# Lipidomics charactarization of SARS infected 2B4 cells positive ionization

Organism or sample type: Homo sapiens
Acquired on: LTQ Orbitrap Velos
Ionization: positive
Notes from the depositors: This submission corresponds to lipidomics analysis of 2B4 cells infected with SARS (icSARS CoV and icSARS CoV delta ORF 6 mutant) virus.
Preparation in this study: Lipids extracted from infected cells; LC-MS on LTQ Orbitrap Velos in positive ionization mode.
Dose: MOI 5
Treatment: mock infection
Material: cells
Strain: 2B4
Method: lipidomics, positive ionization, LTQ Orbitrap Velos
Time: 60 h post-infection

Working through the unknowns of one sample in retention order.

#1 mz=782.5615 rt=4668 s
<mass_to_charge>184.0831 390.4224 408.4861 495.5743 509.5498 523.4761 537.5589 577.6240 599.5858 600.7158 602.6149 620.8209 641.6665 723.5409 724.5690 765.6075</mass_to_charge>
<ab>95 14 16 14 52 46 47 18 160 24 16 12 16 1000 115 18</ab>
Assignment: Best ion formula, uncertain: C44H81NO8P+. This scan alone may not settle the call. Some main peaks are unassigned, so the spectrum may be mixed.

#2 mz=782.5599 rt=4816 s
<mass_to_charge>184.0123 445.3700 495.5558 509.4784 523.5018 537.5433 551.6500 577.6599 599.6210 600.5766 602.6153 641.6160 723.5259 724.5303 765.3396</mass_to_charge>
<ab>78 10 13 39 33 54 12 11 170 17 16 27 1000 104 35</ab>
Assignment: Best ion formula, uncertain: C42H82NNaO8P+. Likely class: Glycerophospholipids. This scan alone may not settle the call.
Peak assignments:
- 184.0123 = C5H8NNaO3P+

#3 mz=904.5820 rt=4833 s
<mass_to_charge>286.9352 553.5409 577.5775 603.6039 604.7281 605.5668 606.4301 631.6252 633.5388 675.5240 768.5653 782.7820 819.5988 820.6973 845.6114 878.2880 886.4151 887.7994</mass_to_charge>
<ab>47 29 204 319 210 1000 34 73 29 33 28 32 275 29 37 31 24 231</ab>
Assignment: Best ion formula, uncertain: C47H87NO13P+. This scan alone may not settle the call.

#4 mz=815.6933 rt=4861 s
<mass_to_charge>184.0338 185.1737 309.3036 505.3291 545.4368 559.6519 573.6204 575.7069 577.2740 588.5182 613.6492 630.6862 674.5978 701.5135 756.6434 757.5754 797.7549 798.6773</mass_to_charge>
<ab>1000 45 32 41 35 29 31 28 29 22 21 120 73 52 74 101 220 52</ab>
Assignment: Best ion formula, uncertain: C47H96N2O6P+. Some main peaks are unassigned, so the spectrum may be mixed.

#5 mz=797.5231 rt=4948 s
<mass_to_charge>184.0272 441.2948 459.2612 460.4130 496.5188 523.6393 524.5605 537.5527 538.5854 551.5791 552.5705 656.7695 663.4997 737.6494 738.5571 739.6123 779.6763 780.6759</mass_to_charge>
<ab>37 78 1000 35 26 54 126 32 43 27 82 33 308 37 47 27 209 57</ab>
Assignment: Best ion formula, uncertain: C42H79NaO10P+. This scan alone may not settle the call.

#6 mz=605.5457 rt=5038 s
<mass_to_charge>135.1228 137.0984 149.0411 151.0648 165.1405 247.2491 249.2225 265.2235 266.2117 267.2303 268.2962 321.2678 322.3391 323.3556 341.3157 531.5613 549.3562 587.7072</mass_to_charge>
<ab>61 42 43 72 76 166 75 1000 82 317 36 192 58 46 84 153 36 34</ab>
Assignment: The ion is C39H73O4+. This scan alone may not settle the call.

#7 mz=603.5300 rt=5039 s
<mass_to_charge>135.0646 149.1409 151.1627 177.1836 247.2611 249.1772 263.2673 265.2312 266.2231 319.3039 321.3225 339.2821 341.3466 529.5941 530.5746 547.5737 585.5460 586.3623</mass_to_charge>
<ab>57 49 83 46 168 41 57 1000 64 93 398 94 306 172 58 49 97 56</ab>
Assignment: Best ion formula, uncertain: C39H71O4+. This scan alone may not settle the call. Some main peaks are unassigned, so the spectrum may be mixed.

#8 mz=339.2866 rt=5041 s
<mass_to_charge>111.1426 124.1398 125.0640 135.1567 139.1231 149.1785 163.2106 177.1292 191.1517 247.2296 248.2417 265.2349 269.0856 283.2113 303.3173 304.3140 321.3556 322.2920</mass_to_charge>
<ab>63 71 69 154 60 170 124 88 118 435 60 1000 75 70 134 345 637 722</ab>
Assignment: The ion is C21H39O3+. This scan alone may not settle the call. Some main peaks are unassigned, so the spectrum may be mixed.

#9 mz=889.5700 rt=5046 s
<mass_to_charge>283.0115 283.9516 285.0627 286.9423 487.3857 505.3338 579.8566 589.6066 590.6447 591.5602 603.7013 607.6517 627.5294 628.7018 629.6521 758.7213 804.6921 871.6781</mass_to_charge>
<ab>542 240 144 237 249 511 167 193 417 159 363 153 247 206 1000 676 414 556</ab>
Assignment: Tentatively the lipid PI 36:0 (C45H87O13P, [M+Na]+).
Peak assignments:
- 627.5294 = C39H72NaO4+
- 505.3338 = C26H49O9+
- 286.9423 = C5H4O12P+

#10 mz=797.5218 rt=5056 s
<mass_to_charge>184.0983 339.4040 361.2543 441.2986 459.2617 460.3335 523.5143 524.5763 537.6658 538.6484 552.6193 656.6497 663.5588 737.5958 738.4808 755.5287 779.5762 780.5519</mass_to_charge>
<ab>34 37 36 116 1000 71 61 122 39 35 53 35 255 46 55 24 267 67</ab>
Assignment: Best ion formula, uncertain: C42H79NaO10P+. This scan alone may not settle the call.

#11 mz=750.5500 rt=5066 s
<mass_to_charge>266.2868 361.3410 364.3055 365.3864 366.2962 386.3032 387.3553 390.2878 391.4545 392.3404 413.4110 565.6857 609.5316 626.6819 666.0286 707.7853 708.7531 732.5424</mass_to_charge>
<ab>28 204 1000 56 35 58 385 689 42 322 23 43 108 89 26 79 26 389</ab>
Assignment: Candidate ion formulas, none certain: C49H72N3O3+, score 0.64. The first would be C49H71N3O3 as [M+H]+. Assuming C49H72N3O3+: peaks explained: 732.5424 C49H70N3O2+, 390.2878 C26H36N3+, 387.3553 C22H47N2O3+, 386.3032 C25H40NO2+, 365.3864 C24H49N2+, 361.3410 C20H45N2O3+.

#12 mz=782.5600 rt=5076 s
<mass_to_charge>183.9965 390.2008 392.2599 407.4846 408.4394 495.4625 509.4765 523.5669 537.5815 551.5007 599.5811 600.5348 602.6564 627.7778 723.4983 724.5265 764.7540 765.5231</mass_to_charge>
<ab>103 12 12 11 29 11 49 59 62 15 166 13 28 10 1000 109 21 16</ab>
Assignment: Best ion formula, uncertain: C42H82NNaO8P+.

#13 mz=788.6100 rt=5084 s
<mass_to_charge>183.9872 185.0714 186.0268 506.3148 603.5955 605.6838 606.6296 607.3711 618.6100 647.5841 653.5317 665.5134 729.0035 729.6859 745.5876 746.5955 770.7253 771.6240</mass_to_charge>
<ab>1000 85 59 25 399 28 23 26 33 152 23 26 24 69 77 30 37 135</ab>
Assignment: Best ion formula, uncertain: C44H87NO8P+.

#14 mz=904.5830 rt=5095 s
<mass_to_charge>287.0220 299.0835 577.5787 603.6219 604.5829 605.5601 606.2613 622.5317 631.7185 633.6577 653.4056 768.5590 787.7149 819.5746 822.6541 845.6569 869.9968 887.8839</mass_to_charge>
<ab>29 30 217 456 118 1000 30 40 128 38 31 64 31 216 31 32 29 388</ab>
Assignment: Tentatively the lipid PI 38:4 (C47H83O13P, [M+NH4]+).

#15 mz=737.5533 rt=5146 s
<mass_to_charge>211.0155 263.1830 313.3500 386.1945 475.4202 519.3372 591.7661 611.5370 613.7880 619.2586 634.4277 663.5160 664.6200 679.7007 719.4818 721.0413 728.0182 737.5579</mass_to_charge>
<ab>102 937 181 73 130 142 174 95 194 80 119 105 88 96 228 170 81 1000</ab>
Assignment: Candidate ion formulas, none certain: C42H78N2O6P+, score 0.14.

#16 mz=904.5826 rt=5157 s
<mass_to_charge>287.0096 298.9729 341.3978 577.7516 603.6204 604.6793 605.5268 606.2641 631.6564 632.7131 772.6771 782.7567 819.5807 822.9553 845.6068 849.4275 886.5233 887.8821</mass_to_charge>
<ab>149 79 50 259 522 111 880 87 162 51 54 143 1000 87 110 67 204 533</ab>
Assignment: Best ion formula, uncertain: C47H87NO13P+. This scan alone may not settle the call.
Peak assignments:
- 819.5807 = C47H81NO10+•
- 606.2641 = C27H45NO12P+

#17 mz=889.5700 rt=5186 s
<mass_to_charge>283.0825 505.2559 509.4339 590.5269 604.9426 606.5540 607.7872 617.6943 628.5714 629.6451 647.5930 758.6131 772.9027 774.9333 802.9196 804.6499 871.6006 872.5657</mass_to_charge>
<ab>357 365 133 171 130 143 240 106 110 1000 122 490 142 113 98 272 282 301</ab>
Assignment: Best ion formula, uncertain: C47H86O13P+. This ion alone may not settle the call. Some main peaks are unassigned, so the spectrum may be mixed.

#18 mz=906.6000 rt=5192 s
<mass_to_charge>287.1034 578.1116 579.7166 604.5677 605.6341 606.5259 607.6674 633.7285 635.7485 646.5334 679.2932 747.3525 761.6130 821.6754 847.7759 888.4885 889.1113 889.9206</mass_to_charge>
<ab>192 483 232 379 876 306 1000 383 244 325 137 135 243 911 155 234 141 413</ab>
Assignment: Best ion formula, uncertain: C47H89NO13P+. This ion alone may not settle the call.

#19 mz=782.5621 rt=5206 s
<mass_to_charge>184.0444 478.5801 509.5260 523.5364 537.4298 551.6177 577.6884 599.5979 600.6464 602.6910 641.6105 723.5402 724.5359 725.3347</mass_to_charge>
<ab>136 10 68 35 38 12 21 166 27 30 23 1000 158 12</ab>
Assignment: Best ion formula, uncertain: C44H81NO8P+. Some main peaks are unassigned, so the spectrum may be mixed.

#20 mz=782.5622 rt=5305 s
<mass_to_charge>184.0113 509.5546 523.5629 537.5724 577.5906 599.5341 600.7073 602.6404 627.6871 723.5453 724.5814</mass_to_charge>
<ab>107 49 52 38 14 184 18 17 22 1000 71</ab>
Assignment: Best ion formula, uncertain: C44H81NO8P+. This scan alone may not settle the call. Some main peaks are unassigned, so the spectrum may be mixed.

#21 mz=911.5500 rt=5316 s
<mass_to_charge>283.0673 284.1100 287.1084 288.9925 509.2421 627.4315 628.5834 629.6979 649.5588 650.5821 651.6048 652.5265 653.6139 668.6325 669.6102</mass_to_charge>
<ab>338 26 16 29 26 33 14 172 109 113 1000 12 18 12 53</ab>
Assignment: Tentatively the lipid PI 40:7 (C49H81O13P, [M+H]+). The selected precursor is its M+2 isotope peak.

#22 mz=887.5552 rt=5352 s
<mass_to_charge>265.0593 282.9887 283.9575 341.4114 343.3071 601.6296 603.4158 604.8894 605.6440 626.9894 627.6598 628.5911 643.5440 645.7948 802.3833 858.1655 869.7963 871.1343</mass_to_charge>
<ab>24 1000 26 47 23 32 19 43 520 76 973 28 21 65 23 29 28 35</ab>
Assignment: Best ion formula, uncertain: C45H85NaO13P+. This scan alone may not settle the call. Some main peaks are unassigned, so the spectrum may be mixed.

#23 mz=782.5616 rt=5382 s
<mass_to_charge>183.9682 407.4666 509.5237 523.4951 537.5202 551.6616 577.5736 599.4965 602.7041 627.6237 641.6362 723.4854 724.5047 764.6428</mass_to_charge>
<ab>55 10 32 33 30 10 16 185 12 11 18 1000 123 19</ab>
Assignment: Best ion formula, uncertain: C42H82NNaO8P+.
